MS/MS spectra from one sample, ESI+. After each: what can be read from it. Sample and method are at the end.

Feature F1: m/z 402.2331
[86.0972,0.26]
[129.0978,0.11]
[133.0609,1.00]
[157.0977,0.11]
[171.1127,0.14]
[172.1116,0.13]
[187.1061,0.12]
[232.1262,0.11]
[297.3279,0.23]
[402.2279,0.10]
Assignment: Tentative composition C17H32N5O6+. tR 88 s.
Annotated peaks: 172.1116: C12H14N+ | 171.1127: C8H15N2O2+ | 157.0977: C7H13N2O2+ | 133.0609: C4H9N2O3+ | 86.0972: C5H12N+

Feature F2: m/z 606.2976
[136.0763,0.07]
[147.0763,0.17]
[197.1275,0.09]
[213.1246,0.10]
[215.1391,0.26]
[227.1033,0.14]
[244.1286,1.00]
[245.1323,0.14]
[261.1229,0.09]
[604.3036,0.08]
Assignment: By mass alone: 136.0763 C8H10NO+. tR 132 s.

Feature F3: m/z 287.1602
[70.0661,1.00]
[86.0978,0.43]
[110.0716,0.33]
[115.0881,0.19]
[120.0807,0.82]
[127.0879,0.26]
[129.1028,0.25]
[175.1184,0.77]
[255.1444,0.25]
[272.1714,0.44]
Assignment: By mass alone: 129.1028 C6H13N2O+, 120.0807 C8H10N+, 70.0661 C4H8N+. tR 134 s.

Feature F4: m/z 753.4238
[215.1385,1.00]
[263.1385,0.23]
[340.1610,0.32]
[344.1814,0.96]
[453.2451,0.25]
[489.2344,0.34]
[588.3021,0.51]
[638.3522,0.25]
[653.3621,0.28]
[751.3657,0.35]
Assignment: No confident match or formula. tR 198 s.

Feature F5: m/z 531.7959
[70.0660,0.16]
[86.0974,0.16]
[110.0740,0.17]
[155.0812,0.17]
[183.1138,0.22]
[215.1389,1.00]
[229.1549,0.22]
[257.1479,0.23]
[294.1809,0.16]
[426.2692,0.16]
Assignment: By mass alone: 86.0974 C5H12N+, 70.0660 C4H8N+. tR 223 s.

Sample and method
Instrument: impact
Sample: setting: static 24-well plate, 37 C; time: 72 h; medium: LB; run type: medium control
Project: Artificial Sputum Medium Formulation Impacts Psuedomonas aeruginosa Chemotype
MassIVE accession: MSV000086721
